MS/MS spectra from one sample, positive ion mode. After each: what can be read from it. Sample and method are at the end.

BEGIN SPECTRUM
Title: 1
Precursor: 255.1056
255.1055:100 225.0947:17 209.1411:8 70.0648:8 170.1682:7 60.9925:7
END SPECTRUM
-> Tentative composition C8H16N4NaO4+. Estimated probability 0.52. Observed at 10.5 min. Collision energy 35.
Peak formulas, by exact mass: m/z 255.1055 C8H16N4NaO4+ (precursor); m/z 225.0947 C7H14N4NaO3+; m/z 70.0648 C4H8N+; m/z 60.9925 CHO3+

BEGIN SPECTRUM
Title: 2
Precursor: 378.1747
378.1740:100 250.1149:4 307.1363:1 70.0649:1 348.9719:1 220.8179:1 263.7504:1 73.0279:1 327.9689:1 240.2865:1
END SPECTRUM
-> Likely formula C15H25N5O5 ([M+Na]+, ion C15H25N5NaO5+). Class: Polypeptides. Another ion of the same compound would help confirm this. Estimated probability 0.89. Observed at 10.5 min. Collision energy 35.
Peak formulas, by exact mass: m/z 378.1740 C15H25N5NaO5+ (precursor); m/z 307.1363 C12H20N4NaO4+; m/z 250.1149 C10H17N3NaO3+; m/z 73.0279 C3H5O2+; m/z 70.0649 C4H8N+

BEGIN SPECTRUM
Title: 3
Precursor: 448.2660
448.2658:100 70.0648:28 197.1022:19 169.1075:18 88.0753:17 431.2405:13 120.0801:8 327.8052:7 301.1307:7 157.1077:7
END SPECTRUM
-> No annotation. Observed at 10.5 min. Collision energy 35.

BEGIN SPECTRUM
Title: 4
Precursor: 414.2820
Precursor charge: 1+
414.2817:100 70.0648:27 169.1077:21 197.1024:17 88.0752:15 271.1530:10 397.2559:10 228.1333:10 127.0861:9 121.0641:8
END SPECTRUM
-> Losses from the precursor: NH3 to 397.2559. Observed at 10.5 min. Collision energy 35.

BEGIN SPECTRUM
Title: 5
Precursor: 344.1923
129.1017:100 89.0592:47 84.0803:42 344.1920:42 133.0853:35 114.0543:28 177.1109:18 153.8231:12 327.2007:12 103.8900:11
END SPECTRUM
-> Unassigned. The spectrum may be mixed. Observed at 10.5 min. Collision energy 35.

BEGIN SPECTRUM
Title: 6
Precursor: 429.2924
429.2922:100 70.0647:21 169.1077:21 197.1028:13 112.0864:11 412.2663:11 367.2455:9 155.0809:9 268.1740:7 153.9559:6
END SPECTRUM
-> Tentative composition C20H42N2NaO6+. Another ion of the same compound would help confirm this. Observed at 10.5 min. Collision energy 35.

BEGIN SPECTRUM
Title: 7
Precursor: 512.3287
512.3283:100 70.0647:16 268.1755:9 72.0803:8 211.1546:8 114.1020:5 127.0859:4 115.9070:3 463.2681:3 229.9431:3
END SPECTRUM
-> No confident match or formula. Observed at 10.6 min. Collision energy 35.

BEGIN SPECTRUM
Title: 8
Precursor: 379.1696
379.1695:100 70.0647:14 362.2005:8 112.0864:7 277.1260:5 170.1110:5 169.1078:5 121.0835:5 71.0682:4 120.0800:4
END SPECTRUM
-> Unassigned. Observed at 10.6 min. Collision energy 35.

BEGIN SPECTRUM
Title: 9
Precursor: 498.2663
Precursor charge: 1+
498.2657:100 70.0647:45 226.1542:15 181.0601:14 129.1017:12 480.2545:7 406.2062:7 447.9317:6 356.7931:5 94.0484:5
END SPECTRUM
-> Losses from the precursor: H2O to 480.2545. Observed at 10.6 min. Collision energy 35.

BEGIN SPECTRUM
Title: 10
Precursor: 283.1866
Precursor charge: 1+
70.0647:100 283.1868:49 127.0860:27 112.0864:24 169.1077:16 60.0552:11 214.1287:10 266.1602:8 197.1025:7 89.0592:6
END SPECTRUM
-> Likely formula C12H22N6O2 ([M+H]+, ion C12H23N6O2+). Class: Carboxylic acids and derivatives. Estimated probability 0.84. Observed at 10.7 min. Collision energy 35.
Peak formulas, by exact mass: m/z 283.1868 C12H23N6O2+ (precursor); m/z 266.1602 C12H20N5O2+; m/z 214.1287 C8H16N5O2+; m/z 197.1025 C8H13N4O2+; m/z 169.1077 C7H13N4O+; m/z 127.0860 C6H11N2O+; m/z 112.0864 C5H10N3+; m/z 70.0647 C4H8N+

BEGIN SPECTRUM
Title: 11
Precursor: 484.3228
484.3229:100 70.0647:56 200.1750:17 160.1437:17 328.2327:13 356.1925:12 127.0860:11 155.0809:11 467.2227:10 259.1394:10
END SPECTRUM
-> Unknown. Observed at 10.7 min. Collision energy 35.

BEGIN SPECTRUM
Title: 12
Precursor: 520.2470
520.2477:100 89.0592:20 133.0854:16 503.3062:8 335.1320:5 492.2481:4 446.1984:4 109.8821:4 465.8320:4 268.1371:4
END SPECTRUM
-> No annotation. The spectrum may be mixed. Observed at 10.7 min. Collision energy 35.

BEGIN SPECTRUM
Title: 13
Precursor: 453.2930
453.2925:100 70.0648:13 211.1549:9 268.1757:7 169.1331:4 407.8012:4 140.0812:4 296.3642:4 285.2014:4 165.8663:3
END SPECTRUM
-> Not annotated. Observed at 10.7 min. Collision energy 35.

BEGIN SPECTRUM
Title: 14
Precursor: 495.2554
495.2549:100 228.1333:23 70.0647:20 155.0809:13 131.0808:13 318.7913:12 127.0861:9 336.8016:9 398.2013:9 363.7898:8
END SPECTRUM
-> No annotation. Observed at 10.7 min. Collision energy 35.

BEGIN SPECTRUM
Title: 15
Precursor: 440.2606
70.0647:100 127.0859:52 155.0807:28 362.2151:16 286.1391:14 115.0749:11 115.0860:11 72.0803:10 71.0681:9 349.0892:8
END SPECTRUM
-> No annotation. The spectrum may be mixed. Observed at 10.7 min. Collision energy 35.

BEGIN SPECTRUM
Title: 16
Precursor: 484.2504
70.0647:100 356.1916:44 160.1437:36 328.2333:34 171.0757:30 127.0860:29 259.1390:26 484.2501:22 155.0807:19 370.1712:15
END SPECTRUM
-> Unknown. Observed at 10.7 min. Collision energy 35.

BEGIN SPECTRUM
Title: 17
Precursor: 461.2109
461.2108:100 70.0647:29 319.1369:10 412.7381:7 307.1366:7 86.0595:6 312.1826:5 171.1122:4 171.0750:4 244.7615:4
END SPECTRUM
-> Unassigned. The spectrum may be mixed. Observed at 10.7 min. Collision energy 35.

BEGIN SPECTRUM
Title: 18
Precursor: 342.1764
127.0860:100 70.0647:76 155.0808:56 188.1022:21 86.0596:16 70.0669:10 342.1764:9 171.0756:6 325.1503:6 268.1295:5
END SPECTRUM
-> Tentative composition C14H24N5O5+. Another ion of the same compound would help confirm this. Estimated probability 0.58. Observed at 10.7 min. Collision energy 35.
Peak formulas, by exact mass: m/z 342.1764 C14H24N5O5+ (precursor); m/z 188.1022 C7H14N3O3+; m/z 171.0756 C7H11N2O3+; m/z 155.0808 C7H11N2O2+; m/z 127.0860 C6H11N2O+; m/z 86.0596 C4H8NO+; m/z 70.0647 C4H8N+

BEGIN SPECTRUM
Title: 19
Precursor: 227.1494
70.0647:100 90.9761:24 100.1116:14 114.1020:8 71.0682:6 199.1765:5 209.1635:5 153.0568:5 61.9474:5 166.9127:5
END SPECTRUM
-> Formula candidates: C10H19N4O2+ 0.18. The spectrum may be mixed. Observed at 10.7 min. Collision energy 35.

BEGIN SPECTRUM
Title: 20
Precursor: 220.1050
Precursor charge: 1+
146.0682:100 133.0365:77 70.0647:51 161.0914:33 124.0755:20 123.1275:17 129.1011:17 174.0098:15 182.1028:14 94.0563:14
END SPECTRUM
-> Tentatively Hercynine, C[N+](C)(C)C(Cc1cnc[nH]1)C(=O)[O-] (C9H15N3O2, [M+Na]+). Class: Carboxylic acids and derivatives. A better scan would help confirm this. Estimated probability 0.52. Observed at 10.7 min. Collision energy 35.
Structure candidates for C9H15N3O2 [M+Na]+, most likely first: Hercynine, C[N+](C)(C)C(Cc1cnc[nH]1)C(=O)[O-] 0.52; not listed 0.48
Peak formulas, by exact mass: m/z 146.0682 C6H9N3Na+; m/z 133.0365 C5H6N2NaO+; m/z 129.1011 C6H13N2O+; m/z 124.0755 C7H10NO+; m/z 70.0647 C4H8N+

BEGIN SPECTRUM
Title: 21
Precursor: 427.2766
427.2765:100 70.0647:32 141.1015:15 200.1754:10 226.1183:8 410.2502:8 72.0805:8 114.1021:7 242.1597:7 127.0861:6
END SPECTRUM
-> Losses from the precursor: NH3 to 410.2502. Observed at 10.8 min. Collision energy 35.

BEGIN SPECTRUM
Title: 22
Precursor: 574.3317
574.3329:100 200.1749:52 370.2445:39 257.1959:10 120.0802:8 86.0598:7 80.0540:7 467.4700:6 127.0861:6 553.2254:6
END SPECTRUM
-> No confident match or formula. Observed at 10.8 min. Collision energy 35.

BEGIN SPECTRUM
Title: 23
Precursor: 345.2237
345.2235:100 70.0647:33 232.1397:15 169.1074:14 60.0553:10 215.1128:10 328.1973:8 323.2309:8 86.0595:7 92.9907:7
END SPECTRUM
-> Tentative composition C14H29N6O4+. Estimated probability 0.86. Observed at 10.8 min. Collision energy 35.
Structure candidates for C14H28N6O4 [M+H]+, most likely first: Ile-Gly-Arg, CCC(C)C(N)C(=O)NCC(=O)NC(CCCN=C(N)N)C(=O)O 0.11; Arg-Gly-Ile, CCC(C)C(NC(=O)CNC(=O)C(N)CCCN=C(N)N)C(=O)O 0.09; Ile-Arg-Gly, CCC(C)C(N)C(=O)NC(CCCN=C(N)N)C(=O)NCC(=O)O 0.08; Arg-Ile-Gly, CCC(C)C(NC(=O)C(N)CCCN=C(N)N)C(=O)NCC(=O)O 0.05; Leu-Arg-Gly, CC(C)CC(N)C(=O)NC(CCCN=C(N)N)C(=O)NCC(=O)O 0.04; not listed 0.63
Peak formulas, by exact mass: m/z 345.2235 C14H29N6O4+ (precursor); m/z 328.1973 C14H26N5O4+; m/z 232.1397 C8H18N5O3+; m/z 215.1128 C8H15N4O3+; m/z 169.1074 C7H13N4O+; m/z 86.0595 C4H8NO+; m/z 70.0647 C4H8N+

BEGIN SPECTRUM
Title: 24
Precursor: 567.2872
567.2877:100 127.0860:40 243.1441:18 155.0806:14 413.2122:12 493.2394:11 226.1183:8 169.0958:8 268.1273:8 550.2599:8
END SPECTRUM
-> Formula candidates: C24H49N4O5P2S+ 0.45. Losses from the precursor: NH3 to 550.2599. Observed at 10.8 min. Collision energy 35.

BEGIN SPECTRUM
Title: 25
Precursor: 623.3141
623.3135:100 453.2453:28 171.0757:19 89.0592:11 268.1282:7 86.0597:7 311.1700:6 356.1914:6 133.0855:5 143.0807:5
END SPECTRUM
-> Not annotated. Observed at 10.8 min. Collision energy 35.

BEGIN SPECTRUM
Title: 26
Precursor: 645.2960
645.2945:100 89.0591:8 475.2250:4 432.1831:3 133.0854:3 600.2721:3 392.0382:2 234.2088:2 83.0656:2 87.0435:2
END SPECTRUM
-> Not annotated. The spectrum may be mixed. Observed at 10.8 min. Collision energy 35.

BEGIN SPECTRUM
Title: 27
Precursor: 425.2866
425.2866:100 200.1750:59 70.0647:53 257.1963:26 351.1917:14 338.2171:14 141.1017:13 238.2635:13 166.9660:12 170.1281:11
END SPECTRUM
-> Unassigned. Observed at 10.8 min. Collision energy 35.

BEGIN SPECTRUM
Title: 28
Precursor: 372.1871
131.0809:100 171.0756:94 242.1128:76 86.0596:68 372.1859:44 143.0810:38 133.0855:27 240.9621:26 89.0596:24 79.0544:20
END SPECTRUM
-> Unassigned. Observed at 10.8 min. Collision energy 35.

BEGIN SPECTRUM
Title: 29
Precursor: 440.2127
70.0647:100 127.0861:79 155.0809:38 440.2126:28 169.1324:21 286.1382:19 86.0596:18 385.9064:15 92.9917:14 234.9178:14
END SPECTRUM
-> Tentatively NCC(=O)N1CCCC1C(=O)N1CC(O)CC1C(=O)NCC(=O)N1CCCC1C(=O)O or a related isomer (C19H29N5O7, [M+H]+). Class: Polypeptides. Estimated probability 0.51. The spectrum may be mixed. Observed at 10.9 min. Collision energy 35.
Structure candidates for C19H29N5O7 [M+H]+, most likely first: NCC(=O)N1CCCC1C(=O)N1CC(O)CC1C(=O)NCC(=O)N1CCCC1C(=O)O 0.37; not listed 0.63
Peak formulas, by exact mass: m/z 440.2126 C19H30N5O7+ (precursor); m/z 286.1382 C12H20N3O5+; m/z 169.1324 C9H17N2O+; m/z 155.0809 C7H11N2O2+; m/z 127.0861 C6H11N2O+; m/z 86.0596 C4H8NO+; m/z 70.0647 C4H8N+

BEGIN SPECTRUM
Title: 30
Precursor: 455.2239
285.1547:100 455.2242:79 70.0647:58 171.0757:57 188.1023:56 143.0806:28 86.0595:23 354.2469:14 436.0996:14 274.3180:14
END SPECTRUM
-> Tentative composition C19H31N6O7+. This spectrum alone may not be enough to confirm it. Estimated probability 0.57. Observed at 10.9 min. Collision energy 35.
Structure candidates for C19H30N6O7 [M+H]+, most likely first: NC(=O)CCC(NC(=O)C1CCCN1C(=O)CNC(=O)C1CCCN1)C(=O)NCC(=O)O 0.07; NCC(=O)N1CCCC1C(=O)N1CCCC1C(=O)NC(CCC(N)=O)C(=O)NCC(=O)O (in silico) 0.05; not listed 0.88
Peak formulas, by exact mass: m/z 455.2242 C19H31N6O7+ (precursor); m/z 285.1547 C12H21N4O4+; m/z 188.1023 C7H14N3O3+; m/z 171.0757 C7H11N2O3+; m/z 143.0806 C6H11N2O2+; m/z 86.0595 C4H8NO+; m/z 70.0647 C4H8N+

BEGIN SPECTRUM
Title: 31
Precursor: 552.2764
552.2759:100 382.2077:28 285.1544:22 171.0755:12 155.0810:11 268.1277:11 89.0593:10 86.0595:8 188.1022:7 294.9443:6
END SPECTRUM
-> No annotation. Observed at 10.9 min. Collision energy 35.

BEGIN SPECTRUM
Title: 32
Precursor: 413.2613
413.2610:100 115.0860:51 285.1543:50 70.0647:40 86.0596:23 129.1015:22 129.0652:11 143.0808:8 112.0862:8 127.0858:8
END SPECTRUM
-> No confident match or formula. Observed at 10.9 min. Collision energy 35.

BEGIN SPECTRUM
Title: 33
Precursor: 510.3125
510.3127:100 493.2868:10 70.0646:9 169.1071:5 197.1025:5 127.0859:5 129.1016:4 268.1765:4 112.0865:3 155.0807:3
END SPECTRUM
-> No confident match or formula. Observed at 10.9 min. Collision energy 35.

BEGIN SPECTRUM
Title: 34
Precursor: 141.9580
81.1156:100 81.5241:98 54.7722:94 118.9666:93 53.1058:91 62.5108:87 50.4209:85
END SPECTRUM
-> Likely inorganic or metal-containing ion. A better scan would help confirm this. Estimated probability 0.78. The spectrum may be mixed. Observed at 10.9 min. Collision energy 35.

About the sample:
Organism or sample type: Homo sapiens
Mass spectrometer: Obitrap ID-X Tribrid
Study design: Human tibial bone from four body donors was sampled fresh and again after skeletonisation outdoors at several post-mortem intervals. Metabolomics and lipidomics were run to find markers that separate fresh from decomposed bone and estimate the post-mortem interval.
Material: tibial bone
Time: 834 days post-mortem
Clinical group: deceased body donor
Decomposition stage: Skeletonised
Method: HILIC, positive ESI, metabolomics
Project: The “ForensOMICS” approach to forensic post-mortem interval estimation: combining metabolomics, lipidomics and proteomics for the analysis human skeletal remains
